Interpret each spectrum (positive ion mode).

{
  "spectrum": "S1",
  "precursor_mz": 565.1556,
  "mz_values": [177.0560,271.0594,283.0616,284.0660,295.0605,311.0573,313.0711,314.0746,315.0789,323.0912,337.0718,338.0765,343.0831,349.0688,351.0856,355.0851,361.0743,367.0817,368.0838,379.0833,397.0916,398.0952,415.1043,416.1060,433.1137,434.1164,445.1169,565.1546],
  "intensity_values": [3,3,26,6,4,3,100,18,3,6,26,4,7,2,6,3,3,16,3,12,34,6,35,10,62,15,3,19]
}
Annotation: Tentatively O=c1cc(-c2ccc(O)cc2)oc2c(C3OC(CO)C(O)C(O)C3OC3OC(CO)C(O)C3O)c(O)cc(O)c12 or a related isomer (C26H28O14, [M+H]+). Likely class: Flavonoids. (p = 0.52). Observed at 3.9 min.
Chance of each structure for C26H28O14 [M+H]+: Isovitexin 2''-O-arabinoside, O=c1cc(-c2ccc(O)cc2)oc2cc(O)c(C3OC(CO)C(O)C(O)C3OC3OCC(O)C(O)C3O)c(O)c12, p=10% | O=c1cc(-c2ccc(O)cc2)oc2c(C3OC(CO)C(O)C(O)C3OC3OCC(O)C(O)C3O)c(O)cc(O)c12, p=6% | O=c1cc(-c2ccc(O)cc2)oc2c(C3OC(CO)C(O)C(O)C3OC3OC(CO)C(O)C3O)c(O)cc(O)c12, p=4% | none of these, p=80%
Fragment ions: 565.1546 = C26H29O14+ precursor | 433.1137 = C21H21O10+ | 415.1043 = C21H19O9+ | 397.0916 = C21H17O8+ | 367.0817 = C20H15O7+ | 351.0856 = C20H15O6+ | 343.0831 = C18H15O7+ | 337.0718 = C19H13O6+ | 323.0912 = C19H15O5+ | 313.0711 = C17H13O6+ | 295.0605 = C17H11O5+ | 283.0616 = C16H11O5+

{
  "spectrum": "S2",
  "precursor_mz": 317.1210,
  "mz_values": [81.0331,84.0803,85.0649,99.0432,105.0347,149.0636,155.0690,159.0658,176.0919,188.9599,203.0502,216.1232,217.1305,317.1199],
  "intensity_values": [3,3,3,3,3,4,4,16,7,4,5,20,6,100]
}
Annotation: The ion at 159.0658 would be the monomer if this is a proton-bound dimer. Losses from the precursor: C6H10O5 to 155.0690. Fragments with one fitting formula: 159.0658 C7H11O4+, 85.0649 C5H9O+, 84.0803 C5H10N+. No confident formula. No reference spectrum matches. Observed at 3.1 min.

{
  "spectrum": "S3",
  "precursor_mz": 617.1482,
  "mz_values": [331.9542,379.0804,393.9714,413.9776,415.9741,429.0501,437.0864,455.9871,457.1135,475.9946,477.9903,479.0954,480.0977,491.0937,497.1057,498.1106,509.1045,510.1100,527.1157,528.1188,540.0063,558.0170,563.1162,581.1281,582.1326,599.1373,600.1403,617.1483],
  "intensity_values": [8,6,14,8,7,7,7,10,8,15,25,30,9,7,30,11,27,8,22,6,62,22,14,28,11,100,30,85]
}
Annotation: Tentatively Vicenin 2, O=c1cc(-c2ccc(O)cc2)oc2c(C3OC(CO)C(O)C(O)C3O)c(O)c(C3OC(CO)C(O)C(O)C3O)c(O)c12 (C27H30O15, [M+Na]+). (p = 0.64). Observed at 3.6 min.
Chance of each structure for C27H30O15 [M+Na]+: Vicenin 2, O=c1cc(-c2ccc(O)cc2)oc2c(C3OC(CO)C(O)C(O)C3O)c(O)c(C3OC(CO)C(O)C(O)C3O)c(O)c12, p=64% | O=c1c(-c2ccc(O)cc2)coc2c(C3OC(CO)C(O)C(O)C3O)c(O)c(C3OC(CO)C(O)C(O)C3O)c(O)c12, p=17% | chrysoeriol C-hexoside-C-pentoside, COc1cc(-c2cc(=O)c3c(O)cc(O)c(C4OC(CO)C(O)C(O)C4O)c3o2)cc(C2OC(O)C(O)C2CO)c1O, p=5% | none of these, p=14%
Fragment ions: 617.1483 = C27H30NaO15+ precursor | 599.1373 = C27H28NaO14+ (H2O lost) | 527.1157 = C24H24NaO12+ (C3H6O3 lost) | 509.1045 = C24H22NaO11+ | 497.1057 = C23H22NaO11+ | 479.0954 = C23H20NaO10+ | 457.1135 = C23H21O10+ | 437.0864 = C21H18NaO9+

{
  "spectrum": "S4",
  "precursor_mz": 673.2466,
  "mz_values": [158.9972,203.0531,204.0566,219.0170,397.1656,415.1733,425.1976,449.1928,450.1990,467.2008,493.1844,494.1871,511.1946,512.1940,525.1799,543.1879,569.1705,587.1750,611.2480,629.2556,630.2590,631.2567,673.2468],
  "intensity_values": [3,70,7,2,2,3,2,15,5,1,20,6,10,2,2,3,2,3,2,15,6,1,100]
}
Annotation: Tentatively CC1(C)OC2CC(=O)OCC23C1CC(=O)C1(C)C3CCC(C)(C(OC2OC(CO)C(O)C(O)C2O)c2ccoc2)C12OC2C(=O)O or a related isomer (C32H42O14, [M+Na]+). Likely class: Prenol lipids. (p = 0.56). Observed at 4.0 min.
Chance of each structure for C32H42O14 [M+Na]+: CC1(C)OC2CC(=O)OCC23C1CC(=O)C1(C)C3CCC(C)(C(OC2OC(CO)C(O)C(O)C2O)c2ccoc2)C12OC2C(=O)O, p=56% | Ichangin 4-glucoside, CC(C)(O)C1CC(=O)C2(C)C(CCC3(C)C(c4ccoc4)OC(=O)C4OC432)C12COC(=O)CC2OC1OC(CO)C(O)C(O)C1O, p=5% | none of these, p=39%
Fragment ions: 673.2468 = C32H42NaO14+ precursor | 629.2556 = C31H42NaO12+ (CO2 lost) | 543.1879 = C28H31O11+ | 511.1946 = C26H32NaO9+ | 493.1844 = C26H30NaO8+ | 449.1928 = C25H30NaO6+ | 415.1733 = C21H28NaO7+ | 203.0531 = C6H12NaO6+

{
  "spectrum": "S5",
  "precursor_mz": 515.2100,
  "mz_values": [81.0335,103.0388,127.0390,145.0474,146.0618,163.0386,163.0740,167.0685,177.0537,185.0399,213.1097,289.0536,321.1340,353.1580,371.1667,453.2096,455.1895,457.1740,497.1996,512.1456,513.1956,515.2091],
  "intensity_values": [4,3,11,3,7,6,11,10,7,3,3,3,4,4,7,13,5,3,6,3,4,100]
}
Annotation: Best ion formula, uncertain: C22H36NaO12+. (p = 0.81). Observed at 3.7 min.
Fragment ions: 515.2091 = C22H36NaO12+ precursor | 497.1996 = C22H34NaO11+ (H2O lost) | 455.1895 = C20H32NaO10+ (C2H4O2 lost) | 453.2096 = C21H34NaO9+ (CH2O3 lost) | 353.1580 = C16H26NaO7+ | 289.0536 = C9H14NaO9+ | 213.1097 = C9H18NaO4+ | 167.0685 = C7H12NaO3+ | 163.0740 = C8H12NaO2+ | 163.0386 = C9H7O3+ | 145.0474 = C4H10NaO4+ | 127.0390 = C6H7O3+ | 103.0388 = C4H7O3+ | 81.0335 = C5H5O+

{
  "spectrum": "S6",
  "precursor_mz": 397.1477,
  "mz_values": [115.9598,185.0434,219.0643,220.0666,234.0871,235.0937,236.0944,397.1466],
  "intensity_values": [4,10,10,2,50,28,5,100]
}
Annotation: Tentatively Dihydrosyringin, COc1cc(CCCO)cc(OC)c1OC1OC(CO)C(O)C(O)C1O or a related isomer (C17H26O9, [M+Na]+). Likely class: Organooxygen compounds. (p = 0.53). Observed at 3.4 min.
Chance of each structure for C17H26O9 [M+Na]+: Dihydrosyringin, COc1cc(CCCO)cc(OC)c1OC1OC(CO)C(O)C(O)C1O, p=53% | none of these, p=47%
Fragment ions: 397.1466 = C17H26NaO9+ precursor | 235.0937 = C11H16NaO4+ | 234.0871 = C11H15NaO4+•

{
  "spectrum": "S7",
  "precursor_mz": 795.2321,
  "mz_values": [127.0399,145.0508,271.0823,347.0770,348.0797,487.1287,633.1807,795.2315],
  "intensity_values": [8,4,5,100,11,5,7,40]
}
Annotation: Best ion formula, uncertain: C34H44NaO20+. (p = 0.68). Observed at 3.9 min.
Fragment ions: 795.2315 = C34H44NaO20+ precursor | 633.1807 = C28H34NaO15+ | 347.0770 = C17H15O8+ | 271.0823 = C12H15O7+ | 127.0399 = C6H7O3+

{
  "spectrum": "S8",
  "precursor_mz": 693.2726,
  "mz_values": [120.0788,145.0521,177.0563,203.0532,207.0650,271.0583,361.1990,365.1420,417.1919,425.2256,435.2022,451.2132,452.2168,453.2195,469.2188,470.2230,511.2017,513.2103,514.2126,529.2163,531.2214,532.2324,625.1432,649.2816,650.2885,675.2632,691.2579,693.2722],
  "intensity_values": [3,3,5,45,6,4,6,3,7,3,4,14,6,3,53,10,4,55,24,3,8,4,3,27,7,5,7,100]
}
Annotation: Tentatively CC(C)(O)C1CC(=O)C2(C)C(CCC(C)(C(OC3OC(CO)C(O)C(O)C3O)c3ccoc3)C23OC3C(=O)O)C1(C)C(O)CC(=O)O or a related isomer (C32H46O15, [M+Na]+). (p = 0.51). Observed at 4.1 min.
Fragment ions: 693.2722 = C32H46NaO15+ precursor | 675.2632 = C32H44NaO14+ (H2O lost) | 531.2214 = C26H36NaO10+ | 513.2103 = C26H34NaO9+ | 469.2188 = C25H34NaO7+ | 435.2022 = C23H31O8+ | 417.1919 = C23H29O7+ | 365.1420 = C13H26NaO10+ | 361.1990 = C19H30NaO5+ | 271.0583 = C13H12NaO5+ | 207.0650 = C11H11O4+ | 203.0532 = C6H12NaO6+

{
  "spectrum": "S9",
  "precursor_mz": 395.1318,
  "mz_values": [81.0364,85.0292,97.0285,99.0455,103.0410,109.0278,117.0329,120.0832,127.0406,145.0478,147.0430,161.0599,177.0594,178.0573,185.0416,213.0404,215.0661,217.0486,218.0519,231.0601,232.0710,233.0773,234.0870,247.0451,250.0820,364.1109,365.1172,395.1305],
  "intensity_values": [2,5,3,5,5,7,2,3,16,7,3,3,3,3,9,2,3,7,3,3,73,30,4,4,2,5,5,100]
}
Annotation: Tentatively Syringin, COc1cc(C=CCO)cc(OC)c1OC1OC(CO)C(O)C(O)C1O or a related isomer (C17H24O9, [M+Na]+). This scan alone may not settle the call. (p = 0.52). Observed at 3.3 min.
Fragment ions: 395.1305 = C17H24NaO9+ precursor | 247.0451 = C9H11O8+ | 232.0710 = C11H13NaO4+• | 185.0416 = C6H10NaO5+ | 161.0599 = C10H9O2+ | 145.0478 = C4H10NaO4+ | 109.0278 = C6H5O2+ | 97.0285 = C5H5O2+ | 85.0292 = C4H5O2+

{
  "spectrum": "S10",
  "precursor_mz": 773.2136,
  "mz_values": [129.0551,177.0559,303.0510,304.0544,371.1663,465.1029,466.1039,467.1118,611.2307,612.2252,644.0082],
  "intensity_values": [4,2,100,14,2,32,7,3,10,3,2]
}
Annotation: Ion C33H41O21+, likely [M+H]+ of C33H40O21; structure open. Likely class: Flavonoids. (p = 0.96). Observed at 3.5 min.
Chance of each structure for C33H40O21 [M+H]+: CC1OC(OC2C(Oc3c(-c4ccc(O)c(O)c4)oc4cc(OC5OC(CO)C(O)C(O)C5O)cc(O)c4c3=O)OC(CO)C(O)C2O)C(O)C(O)C1O, p=8% | CC1OC(OCC2OC(Oc3c(-c4ccc(O)cc4)oc4cc(O)c(OC5OC(CO)C(O)C(O)C5O)c(O)c4c3=O)C(O)C(O)C2O)C(O)C(O)C1O, p=4% | CC1OC(OCC2OC(Oc3cc(O)c4c(=O)c(OC5OC(CO)C(O)C(O)C5O)c(-c5ccc(O)c(O)c5)oc4c3)C(O)C(O)C2O)C(O)C(O)C1O, p=3% | none of these, p=85%
Fragment ions: 465.1029 = C21H21O12+ | 303.0510 = C15H11O7+ | 129.0551 = C6H9O3+

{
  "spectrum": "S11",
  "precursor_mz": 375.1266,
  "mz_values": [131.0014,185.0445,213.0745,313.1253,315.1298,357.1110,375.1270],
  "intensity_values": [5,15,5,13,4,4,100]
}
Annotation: Ion C14H24NaO10+, likely [M+Na]+ of C14H24O10; structure open. (p = 0.79). Observed at 2.7 min.
Fragment ions: 375.1270 = C14H24NaO10+ precursor | 313.1253 = C13H22NaO7+ (CH2O3 lost) | 213.0745 = C8H14NaO5+ | 185.0445 = C8H9O5+

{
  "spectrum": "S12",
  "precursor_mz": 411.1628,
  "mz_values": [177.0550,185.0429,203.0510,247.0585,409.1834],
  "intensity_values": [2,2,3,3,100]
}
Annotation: The ion is C18H28NaO9+. This scan alone may not settle the call. Some main peaks are unassigned, so the spectrum may be mixed. Observed at 3.6 min.

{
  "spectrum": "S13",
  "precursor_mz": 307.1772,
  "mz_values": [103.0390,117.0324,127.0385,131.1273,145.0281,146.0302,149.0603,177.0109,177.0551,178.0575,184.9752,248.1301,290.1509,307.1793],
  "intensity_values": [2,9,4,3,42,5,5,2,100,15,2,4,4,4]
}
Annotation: Likely Feruloyl agmatine, COc1cc(C=CC(=O)NCCCCNC(=N)N)ccc1O (C15H22N4O3, [M+H]+). Likely class: Cinnamic acids and derivatives. (p = 0.86). Observed at 3.6 min.
Chance of each structure for C15H22N4O3 [M+H]+: Feruloyl agmatine, COc1cc(C=CC(=O)NCCCCNC(=N)N)ccc1O, p=86% | none of these, p=14%
Fragment ions: 307.1793 = C15H23N4O3+ precursor | 177.0551 = C10H9O3+ feruloyl acylium | 149.0603 = C9H9O2+ (*C=Cc1ccc(O)c(OC)c1) | 145.0281 = C9H5O2+ | 127.0385 = C6H7O3+

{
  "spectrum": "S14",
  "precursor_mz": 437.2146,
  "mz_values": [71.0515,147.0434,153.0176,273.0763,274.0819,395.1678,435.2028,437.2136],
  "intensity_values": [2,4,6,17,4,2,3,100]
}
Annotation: The ion is C21H34NaO8+. This ion alone may not settle the call. Observed at 3.9 min.

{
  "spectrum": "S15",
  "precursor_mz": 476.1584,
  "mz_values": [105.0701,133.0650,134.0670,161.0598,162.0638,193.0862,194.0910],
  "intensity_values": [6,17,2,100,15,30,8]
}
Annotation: Best ion formula, uncertain: C20H30NO10S+. (p = 0.69). Observed at 3.1 min.
Fragment ions: 193.0862 = C11H13O3+ | 161.0598 = C10H9O2+ | 133.0650 = C9H9O+ | 105.0701 = C8H9+

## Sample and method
Source given for the study: food metagenome
Acquired on: maXis
Study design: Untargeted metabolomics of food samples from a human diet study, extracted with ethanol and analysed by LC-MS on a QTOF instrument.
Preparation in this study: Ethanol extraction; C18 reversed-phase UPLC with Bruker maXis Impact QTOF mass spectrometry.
Method: C18 RP-UPLC, Bruker maXis Impact QTOF
Material: food
Extract: ethanol
Project: ONR - Human Diet - QTOF
